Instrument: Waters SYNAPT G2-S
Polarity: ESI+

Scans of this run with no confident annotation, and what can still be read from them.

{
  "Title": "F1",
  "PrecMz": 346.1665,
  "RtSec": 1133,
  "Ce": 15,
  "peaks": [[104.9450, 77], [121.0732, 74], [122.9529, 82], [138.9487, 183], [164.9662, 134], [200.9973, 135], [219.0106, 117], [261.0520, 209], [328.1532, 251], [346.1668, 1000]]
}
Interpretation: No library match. No confident formula. Losses from the precursor: H2O to 328.1532.

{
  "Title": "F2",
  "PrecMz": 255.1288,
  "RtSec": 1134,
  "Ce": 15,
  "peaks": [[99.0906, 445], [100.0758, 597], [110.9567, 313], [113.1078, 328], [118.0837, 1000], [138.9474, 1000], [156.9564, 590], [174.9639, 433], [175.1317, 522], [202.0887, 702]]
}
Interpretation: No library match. No confident formula.

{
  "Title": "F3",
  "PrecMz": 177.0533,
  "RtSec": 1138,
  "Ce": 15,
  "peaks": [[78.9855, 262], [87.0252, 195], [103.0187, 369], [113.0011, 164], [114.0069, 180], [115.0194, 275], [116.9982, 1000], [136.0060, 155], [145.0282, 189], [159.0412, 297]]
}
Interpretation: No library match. No confident formula. Losses from the precursor: H2O to 159.0412, CH4O to 145.0282.

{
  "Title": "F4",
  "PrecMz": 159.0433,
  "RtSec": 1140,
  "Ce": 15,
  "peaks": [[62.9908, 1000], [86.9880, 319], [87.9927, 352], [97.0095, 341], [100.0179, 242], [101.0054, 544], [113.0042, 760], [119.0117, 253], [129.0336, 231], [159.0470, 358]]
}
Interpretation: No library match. No confident formula. Losses from the precursor: CH2O to 129.0336.

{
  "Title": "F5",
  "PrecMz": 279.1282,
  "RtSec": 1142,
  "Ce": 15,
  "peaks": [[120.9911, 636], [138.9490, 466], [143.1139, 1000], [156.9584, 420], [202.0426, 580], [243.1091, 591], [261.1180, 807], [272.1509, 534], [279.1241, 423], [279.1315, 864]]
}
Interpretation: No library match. No confident formula. Losses from the precursor: H2O to 261.1180.

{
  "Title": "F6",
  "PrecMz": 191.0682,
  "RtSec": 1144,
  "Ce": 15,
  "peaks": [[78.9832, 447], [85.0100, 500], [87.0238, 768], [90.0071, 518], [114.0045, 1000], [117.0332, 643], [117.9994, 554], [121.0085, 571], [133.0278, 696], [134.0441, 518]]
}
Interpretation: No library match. No confident formula.

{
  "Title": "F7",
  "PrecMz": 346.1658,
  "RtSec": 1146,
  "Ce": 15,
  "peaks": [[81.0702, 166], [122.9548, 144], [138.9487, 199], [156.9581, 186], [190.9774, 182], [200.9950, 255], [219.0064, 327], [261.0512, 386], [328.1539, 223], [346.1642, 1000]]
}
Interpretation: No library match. No confident formula. Losses from the precursor: H2O to 328.1539.

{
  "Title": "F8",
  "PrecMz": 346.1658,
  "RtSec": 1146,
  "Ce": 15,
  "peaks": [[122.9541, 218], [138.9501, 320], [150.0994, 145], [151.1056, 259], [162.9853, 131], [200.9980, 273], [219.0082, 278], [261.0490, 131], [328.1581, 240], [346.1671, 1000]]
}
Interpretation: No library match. No confident formula.

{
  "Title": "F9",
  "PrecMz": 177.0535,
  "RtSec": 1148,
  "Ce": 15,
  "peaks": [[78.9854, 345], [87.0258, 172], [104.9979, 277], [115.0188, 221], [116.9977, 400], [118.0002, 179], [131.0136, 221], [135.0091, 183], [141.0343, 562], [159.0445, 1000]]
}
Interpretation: Reads as aluminium adduct ion (AlC3H13NO4Na+).

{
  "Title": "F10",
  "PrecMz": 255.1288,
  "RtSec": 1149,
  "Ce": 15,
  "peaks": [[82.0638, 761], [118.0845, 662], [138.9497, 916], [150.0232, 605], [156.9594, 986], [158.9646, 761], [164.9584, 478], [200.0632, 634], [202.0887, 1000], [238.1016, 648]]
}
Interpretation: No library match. No confident formula. Losses from the precursor: NH3 to 238.1016.

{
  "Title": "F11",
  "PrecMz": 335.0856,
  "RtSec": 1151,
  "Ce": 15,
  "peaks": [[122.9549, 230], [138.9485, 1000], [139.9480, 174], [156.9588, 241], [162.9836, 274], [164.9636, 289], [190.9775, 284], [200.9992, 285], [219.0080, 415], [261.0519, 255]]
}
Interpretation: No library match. No confident formula.

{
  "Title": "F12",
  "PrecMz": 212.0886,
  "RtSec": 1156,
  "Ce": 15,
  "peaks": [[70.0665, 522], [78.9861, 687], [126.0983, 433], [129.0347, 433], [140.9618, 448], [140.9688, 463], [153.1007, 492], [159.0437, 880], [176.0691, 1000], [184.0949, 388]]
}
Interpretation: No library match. No confident formula. Losses from the precursor: CO to 184.0949.

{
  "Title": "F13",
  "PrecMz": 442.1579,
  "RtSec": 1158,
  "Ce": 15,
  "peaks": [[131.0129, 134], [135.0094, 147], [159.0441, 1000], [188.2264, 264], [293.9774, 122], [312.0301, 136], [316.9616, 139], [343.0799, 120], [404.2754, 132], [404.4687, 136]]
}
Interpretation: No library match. No confident formula.

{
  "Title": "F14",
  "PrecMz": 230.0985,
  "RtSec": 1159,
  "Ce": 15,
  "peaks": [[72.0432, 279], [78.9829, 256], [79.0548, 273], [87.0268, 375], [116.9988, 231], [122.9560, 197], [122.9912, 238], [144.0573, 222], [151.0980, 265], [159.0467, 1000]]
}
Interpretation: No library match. No confident formula.

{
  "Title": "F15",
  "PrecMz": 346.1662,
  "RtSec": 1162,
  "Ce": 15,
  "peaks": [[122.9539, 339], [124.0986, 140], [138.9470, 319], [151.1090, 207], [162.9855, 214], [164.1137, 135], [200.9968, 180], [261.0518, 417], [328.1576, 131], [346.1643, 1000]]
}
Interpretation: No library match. No confident formula. Losses from the precursor: H2O to 328.1576.

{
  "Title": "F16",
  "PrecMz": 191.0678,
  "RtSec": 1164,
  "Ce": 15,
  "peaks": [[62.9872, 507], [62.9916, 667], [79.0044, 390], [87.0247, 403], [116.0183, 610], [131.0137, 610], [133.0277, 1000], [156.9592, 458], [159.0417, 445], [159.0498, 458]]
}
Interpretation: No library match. No confident formula. Losses from the precursor: CH4O to 159.0417.

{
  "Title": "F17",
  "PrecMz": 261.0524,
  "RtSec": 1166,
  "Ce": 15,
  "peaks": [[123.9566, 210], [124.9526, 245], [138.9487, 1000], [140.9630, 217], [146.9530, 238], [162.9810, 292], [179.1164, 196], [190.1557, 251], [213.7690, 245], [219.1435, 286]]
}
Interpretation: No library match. No confident formula.

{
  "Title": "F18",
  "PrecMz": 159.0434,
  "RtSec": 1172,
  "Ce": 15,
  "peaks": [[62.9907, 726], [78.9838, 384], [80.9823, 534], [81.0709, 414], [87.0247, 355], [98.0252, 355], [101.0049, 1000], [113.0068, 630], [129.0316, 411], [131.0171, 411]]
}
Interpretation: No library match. No confident formula. Losses from the precursor: CH2O to 129.0316.

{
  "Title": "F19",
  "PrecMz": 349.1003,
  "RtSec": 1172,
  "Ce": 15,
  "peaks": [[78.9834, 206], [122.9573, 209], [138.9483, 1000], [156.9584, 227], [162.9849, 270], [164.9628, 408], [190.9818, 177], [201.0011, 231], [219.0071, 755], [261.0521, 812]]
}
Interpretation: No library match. No confident formula.

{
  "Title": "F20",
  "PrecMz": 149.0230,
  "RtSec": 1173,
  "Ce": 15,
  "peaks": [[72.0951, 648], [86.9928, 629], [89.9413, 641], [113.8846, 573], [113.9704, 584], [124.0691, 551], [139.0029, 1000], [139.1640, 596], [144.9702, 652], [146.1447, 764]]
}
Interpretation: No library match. No confident formula.

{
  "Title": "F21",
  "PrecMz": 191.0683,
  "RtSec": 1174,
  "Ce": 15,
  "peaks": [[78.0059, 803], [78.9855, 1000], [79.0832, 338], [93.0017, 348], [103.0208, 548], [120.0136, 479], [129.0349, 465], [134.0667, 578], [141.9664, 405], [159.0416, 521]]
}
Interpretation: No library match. No confident formula. Losses from the precursor: CH4O to 159.0416.

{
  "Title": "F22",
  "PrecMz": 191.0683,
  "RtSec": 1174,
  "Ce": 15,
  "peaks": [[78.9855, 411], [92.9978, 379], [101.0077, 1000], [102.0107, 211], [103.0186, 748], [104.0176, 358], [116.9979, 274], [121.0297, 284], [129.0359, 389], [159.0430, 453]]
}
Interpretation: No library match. No confident formula. Losses from the precursor: CH4O to 159.0430.

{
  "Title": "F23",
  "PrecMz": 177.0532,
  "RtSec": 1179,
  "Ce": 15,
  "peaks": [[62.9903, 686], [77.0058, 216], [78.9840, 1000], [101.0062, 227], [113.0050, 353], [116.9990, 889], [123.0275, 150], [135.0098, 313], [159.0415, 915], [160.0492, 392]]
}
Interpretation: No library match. No confident formula. Losses from the precursor: H2O to 159.0415.

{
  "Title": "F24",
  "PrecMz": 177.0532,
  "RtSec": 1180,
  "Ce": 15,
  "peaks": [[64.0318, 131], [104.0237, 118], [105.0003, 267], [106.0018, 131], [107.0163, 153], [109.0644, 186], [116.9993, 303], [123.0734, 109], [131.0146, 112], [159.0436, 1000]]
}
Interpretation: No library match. No confident formula. Losses from the precursor: H2O to 159.0436.

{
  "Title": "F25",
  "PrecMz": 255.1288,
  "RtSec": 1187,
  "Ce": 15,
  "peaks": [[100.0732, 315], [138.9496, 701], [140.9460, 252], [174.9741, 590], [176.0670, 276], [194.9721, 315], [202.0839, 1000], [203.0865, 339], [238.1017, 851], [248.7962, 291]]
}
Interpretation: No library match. No confident formula. Losses from the precursor: NH3 to 238.1017.

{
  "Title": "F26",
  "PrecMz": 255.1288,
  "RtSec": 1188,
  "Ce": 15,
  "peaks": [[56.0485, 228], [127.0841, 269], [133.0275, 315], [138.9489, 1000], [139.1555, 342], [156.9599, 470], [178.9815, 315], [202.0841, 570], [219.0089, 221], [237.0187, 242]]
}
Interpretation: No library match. No confident formula.

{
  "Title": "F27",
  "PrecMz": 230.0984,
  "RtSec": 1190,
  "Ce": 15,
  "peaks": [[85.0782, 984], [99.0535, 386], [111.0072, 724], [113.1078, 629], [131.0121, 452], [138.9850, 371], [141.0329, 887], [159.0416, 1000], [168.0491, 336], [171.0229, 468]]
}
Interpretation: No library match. No confident formula. Losses from the precursor: C3H9N to 171.0229.

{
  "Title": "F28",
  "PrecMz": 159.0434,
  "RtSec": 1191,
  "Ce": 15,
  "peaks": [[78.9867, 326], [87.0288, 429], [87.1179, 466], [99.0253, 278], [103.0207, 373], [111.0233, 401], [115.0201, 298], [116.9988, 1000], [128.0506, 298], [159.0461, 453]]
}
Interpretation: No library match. No confident formula.

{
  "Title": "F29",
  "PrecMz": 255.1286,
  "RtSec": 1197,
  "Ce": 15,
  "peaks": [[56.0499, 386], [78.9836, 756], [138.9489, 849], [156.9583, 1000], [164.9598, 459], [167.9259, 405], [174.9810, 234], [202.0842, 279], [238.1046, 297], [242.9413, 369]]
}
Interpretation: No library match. No confident formula.

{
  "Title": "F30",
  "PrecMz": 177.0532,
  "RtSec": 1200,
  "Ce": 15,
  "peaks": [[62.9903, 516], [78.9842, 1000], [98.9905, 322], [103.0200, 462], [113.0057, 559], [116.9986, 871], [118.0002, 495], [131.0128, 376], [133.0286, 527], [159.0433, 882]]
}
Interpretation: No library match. No confident formula. Losses from the precursor: H2O to 159.0433.

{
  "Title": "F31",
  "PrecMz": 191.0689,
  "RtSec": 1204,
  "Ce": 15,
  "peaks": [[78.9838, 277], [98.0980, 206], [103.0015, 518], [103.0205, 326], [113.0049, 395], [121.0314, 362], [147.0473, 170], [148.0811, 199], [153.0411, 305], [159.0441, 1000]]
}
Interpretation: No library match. No confident formula. Losses from the precursor: CH4O to 159.0441.

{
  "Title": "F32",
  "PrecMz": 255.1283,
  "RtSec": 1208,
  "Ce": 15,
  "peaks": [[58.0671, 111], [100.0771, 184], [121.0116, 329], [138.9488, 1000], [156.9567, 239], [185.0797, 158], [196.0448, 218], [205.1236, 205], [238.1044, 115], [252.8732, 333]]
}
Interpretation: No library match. No confident formula.

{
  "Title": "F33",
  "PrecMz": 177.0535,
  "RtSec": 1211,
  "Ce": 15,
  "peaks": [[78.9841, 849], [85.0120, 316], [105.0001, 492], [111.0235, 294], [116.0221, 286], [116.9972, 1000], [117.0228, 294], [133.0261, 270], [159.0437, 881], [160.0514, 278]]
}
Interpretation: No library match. No confident formula. Losses from the precursor: H2O to 159.0437.

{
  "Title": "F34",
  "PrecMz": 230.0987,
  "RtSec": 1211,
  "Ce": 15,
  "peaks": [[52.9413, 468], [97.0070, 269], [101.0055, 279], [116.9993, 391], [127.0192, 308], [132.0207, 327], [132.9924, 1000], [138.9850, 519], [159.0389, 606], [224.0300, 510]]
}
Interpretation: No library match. No confident formula.
